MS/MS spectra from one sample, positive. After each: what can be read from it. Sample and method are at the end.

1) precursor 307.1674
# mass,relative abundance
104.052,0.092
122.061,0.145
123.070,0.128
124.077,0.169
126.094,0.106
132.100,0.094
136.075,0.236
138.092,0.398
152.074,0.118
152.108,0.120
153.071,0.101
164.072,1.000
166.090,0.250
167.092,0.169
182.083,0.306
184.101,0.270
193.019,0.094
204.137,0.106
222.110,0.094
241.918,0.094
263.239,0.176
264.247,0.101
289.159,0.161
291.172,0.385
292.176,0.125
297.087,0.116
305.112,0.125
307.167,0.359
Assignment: C16H23N2O4+; most likely C16H22N2O4 as [M+H]+. No structure assigned. This scan alone may not settle the call. It comes off at 3.1 min.
Assigned peaks: m/z 122.061 C7H8NO+; m/z 124.077 C7H10NO+; m/z 136.075 C8H10NO+; m/z 138.092 C8H12NO+; m/z 152.108 C9H14NO+; m/z 153.071 C12H9+; m/z 164.072 C9H10NO2+; m/z 182.083 C9H12NO3+; m/z 204.137 C13H18NO+; m/z 222.110 C12H16NO3+ loss of C4H7NO; m/z 307.167 C16H23N2O4+ precursor

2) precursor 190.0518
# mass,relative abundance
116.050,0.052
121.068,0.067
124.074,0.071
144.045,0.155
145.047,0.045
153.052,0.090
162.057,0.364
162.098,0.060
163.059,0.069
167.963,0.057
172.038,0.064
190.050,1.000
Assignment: Best ion formula, uncertain: C10H8NO3+. This scan alone may not settle the call. It comes off at 3.1 min.

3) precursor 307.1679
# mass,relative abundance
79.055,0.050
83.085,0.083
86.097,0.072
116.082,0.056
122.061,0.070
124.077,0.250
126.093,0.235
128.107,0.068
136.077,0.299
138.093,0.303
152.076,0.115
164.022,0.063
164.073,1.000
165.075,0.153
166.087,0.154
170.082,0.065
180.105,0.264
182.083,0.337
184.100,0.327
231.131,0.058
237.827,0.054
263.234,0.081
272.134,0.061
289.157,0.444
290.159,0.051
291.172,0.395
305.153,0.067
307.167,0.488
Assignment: Composition C16H23N2O4+; not identified further. It comes off at 3.0 min.

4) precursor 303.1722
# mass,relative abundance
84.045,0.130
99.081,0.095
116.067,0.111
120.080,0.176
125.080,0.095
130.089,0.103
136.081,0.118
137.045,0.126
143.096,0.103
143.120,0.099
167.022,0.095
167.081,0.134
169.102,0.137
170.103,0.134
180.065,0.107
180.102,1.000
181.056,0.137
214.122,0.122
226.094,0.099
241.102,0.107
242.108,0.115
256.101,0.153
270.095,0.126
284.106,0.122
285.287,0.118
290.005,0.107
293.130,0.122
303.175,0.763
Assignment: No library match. Formula: undetermined. Low-mass fragments fit 169.102 C13H13+. It comes off at 3.1 min.

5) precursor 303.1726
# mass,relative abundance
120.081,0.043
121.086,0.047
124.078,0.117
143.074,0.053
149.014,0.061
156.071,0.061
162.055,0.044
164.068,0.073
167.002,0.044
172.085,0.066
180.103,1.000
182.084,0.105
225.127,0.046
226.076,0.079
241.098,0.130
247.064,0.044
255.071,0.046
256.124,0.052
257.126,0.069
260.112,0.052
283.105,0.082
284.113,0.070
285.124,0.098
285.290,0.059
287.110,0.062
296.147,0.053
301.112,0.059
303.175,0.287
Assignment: C17H23N2O3+; most likely C17H22N2O3 as [M+H]+. No structure assigned. This scan alone may not settle the call. It comes off at 3.1 min.
Assigned peaks: m/z 120.081 C8H10N+; m/z 121.086 C5H13O3+; m/z 162.055 C9H8NO2+; m/z 180.103 C10H14NO2+; m/z 225.127 C16H17O+ loss of CH6N2O2; m/z 241.098 C14H13N2O2+ loss of C3H10O; m/z 257.126 C15H17N2O2+ loss of C2H6O

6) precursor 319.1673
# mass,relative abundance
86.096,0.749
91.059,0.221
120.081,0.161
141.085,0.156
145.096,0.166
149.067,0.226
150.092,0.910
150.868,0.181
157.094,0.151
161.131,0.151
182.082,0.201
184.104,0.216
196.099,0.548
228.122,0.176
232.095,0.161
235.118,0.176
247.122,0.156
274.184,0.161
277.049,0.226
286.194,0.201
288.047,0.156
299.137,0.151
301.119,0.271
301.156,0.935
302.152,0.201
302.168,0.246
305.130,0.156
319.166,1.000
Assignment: C17H23N2O4+; most likely C17H22N2O4 as [M+H]+. No structure assigned. This scan alone may not settle the call. It comes off at 3.0 min.
Structure candidates for C17H22N2O4 [M+H]+, most likely first: 0.10 CCc1c(Cc2[nH]c(C(=O)O)c(C)c2CC)[nH]c(C(=O)O)c1C; 0.90 something else
Assigned peaks: m/z 86.096 C5H12N+; m/z 120.081 C8H10N+; m/z 145.096 C6H13N2O2+; m/z 150.092 C9H12NO+; m/z 161.131 C12H17+; m/z 182.082 C9H12NO3+; m/z 196.099 C10H14NO3+; m/z 228.122 C11H18NO4+ loss of C6H5N; m/z 232.095 C13H14NO3+ loss of C4H9NO; m/z 247.122 C17H15N2+ loss of H8O4; m/z 301.156 C17H21N2O3+ loss of H2O; m/z 319.166 C17H23N2O4+ precursor

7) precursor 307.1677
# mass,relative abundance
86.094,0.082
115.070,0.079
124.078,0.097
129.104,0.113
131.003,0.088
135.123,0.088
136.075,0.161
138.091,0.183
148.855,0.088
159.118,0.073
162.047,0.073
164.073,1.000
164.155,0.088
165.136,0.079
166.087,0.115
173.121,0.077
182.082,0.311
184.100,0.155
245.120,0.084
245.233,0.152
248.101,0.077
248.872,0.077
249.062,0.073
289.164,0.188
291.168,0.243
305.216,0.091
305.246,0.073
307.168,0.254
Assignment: Best ion formula, uncertain: C16H23N2O4+. This scan alone may not settle the call. It comes off at 3.1 min.

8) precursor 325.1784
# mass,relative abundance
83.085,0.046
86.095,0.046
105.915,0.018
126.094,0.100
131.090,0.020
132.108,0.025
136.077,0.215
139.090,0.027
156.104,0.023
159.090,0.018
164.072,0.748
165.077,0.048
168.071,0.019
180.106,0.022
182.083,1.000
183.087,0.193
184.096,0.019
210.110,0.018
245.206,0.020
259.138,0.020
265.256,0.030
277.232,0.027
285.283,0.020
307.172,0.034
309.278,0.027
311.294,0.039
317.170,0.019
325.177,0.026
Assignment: Best ion formula, uncertain: C16H25N2O5+. Another ion of the same compound would help confirm this. It comes off at 3.1 min.
Assigned peaks: m/z 83.085 C6H11+; m/z 86.095 C5H12N+; m/z 136.077 C8H10NO+; m/z 164.072 C9H10NO2+; m/z 182.083 C9H12NO3+; m/z 325.177 C16H25N2O5+ precursor

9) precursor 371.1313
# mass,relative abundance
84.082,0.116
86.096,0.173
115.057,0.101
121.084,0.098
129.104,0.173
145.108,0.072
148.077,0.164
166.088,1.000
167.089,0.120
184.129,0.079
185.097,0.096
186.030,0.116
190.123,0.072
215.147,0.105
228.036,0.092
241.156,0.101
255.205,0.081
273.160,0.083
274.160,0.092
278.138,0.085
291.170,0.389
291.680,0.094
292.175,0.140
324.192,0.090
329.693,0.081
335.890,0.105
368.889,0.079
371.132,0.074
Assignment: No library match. Formula: undetermined. Low-mass fragments fit 129.104 C6H13N2O+, 121.084 C5H13O3+, 86.096 C5H12N+, 84.082 C5H10N+. It comes off at 3.0 min.

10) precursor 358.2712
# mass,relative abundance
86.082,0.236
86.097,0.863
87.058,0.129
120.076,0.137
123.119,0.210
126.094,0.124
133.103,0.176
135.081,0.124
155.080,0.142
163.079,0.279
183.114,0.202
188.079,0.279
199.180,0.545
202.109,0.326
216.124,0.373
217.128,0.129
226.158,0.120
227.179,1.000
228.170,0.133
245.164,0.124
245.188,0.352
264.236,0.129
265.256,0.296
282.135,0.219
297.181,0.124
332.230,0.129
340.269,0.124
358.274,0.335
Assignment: C18H36N3O4+; most likely C18H35N3O4 as [M+H]+. No structure assigned. This scan alone may not settle the call. It comes off at 3.1 min.
Assigned peaks: m/z 86.097 C5H12N+; m/z 120.076 C3H10N3O2+; m/z 135.081 C9H11O+; m/z 155.080 C7H11N2O2+; m/z 183.114 C9H15N2O2+; m/z 199.180 C11H23N2O+; m/z 202.109 C9H16NO4+; m/z 216.124 C10H18NO4+; m/z 226.158 C16H20N+; m/z 227.179 C17H23+; m/z 228.170 C11H22N3O2+; m/z 245.164 C15H21N2O+

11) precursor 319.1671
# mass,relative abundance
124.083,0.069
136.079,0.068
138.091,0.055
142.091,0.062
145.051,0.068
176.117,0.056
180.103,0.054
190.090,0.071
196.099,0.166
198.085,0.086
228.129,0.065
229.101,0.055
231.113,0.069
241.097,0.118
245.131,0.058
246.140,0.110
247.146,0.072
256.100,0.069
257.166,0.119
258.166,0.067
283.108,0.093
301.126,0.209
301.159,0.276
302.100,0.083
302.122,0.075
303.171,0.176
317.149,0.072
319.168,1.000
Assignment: Best ion formula, uncertain: C17H23N2O4+. This scan alone may not settle the call. It comes off at 3.1 min.

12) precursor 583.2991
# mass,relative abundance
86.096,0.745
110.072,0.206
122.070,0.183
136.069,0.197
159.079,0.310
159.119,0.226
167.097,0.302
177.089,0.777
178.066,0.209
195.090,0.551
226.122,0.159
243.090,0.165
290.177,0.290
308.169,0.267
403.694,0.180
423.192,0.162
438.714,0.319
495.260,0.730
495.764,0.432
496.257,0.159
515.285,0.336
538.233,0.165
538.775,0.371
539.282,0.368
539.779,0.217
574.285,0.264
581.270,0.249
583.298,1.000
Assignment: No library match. Formula: undetermined. Low-mass fragments fit 86.096 C5H12N+. It comes off at 3.1 min.

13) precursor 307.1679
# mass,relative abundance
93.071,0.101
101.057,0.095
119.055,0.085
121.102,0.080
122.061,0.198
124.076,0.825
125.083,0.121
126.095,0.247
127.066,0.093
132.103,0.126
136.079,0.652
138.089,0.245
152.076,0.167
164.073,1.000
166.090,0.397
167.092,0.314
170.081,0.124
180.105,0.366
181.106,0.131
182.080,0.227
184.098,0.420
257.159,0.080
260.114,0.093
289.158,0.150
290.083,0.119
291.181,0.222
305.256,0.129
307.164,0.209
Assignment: Best ion formula, uncertain: C16H23N2O4+. This scan alone may not settle the call. Some main peaks are unassigned, so the spectrum may be mixed. It comes off at 3.0 min.

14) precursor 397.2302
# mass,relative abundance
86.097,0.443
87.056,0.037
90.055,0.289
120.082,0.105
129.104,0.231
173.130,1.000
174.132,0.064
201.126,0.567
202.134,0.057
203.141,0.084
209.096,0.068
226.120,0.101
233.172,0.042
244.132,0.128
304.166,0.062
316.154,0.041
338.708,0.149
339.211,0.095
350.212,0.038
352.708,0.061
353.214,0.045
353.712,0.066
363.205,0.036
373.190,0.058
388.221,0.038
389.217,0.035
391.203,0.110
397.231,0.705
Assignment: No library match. Formula: undetermined. Low-mass fragments fit 129.104 C6H13N2O+, 90.055 C3H8NO2+, 86.097 C5H12N+. It comes off at 3.0 min.

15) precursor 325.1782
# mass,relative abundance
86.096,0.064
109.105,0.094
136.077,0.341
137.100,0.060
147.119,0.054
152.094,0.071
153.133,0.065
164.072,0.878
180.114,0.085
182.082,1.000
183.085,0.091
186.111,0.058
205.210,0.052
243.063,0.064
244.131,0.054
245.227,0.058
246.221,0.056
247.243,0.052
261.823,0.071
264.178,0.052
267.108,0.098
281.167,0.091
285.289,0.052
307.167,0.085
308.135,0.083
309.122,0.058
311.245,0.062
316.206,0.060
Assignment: Best ion formula, uncertain: C16H25N2O5+. Another ion of the same compound would help confirm this. It comes off at 3.1 min.
Assigned peaks: m/z 86.096 C5H12N+; m/z 136.077 C8H10NO+; m/z 164.072 C9H10NO2+; m/z 182.082 C9H12NO3+; m/z 186.111 C9H16NO3+; m/z 244.131 C15H18NO2+ loss of CH7NO3; m/z 307.167 C16H23N2O4+ loss of H2O

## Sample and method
Source: Mus musculus
Instrument: maXis
Sample metadata: health: NASH, HCC, CD8KO; extract: ethanol-water (9:1); genotype: Cd8a knockout; treatment: high-fat diet; method: reverse phase C18, ESI positive, maXis Impact HD; strain: C57Bl/6; time: 11 months; antibiotics: none; material: feces
Title: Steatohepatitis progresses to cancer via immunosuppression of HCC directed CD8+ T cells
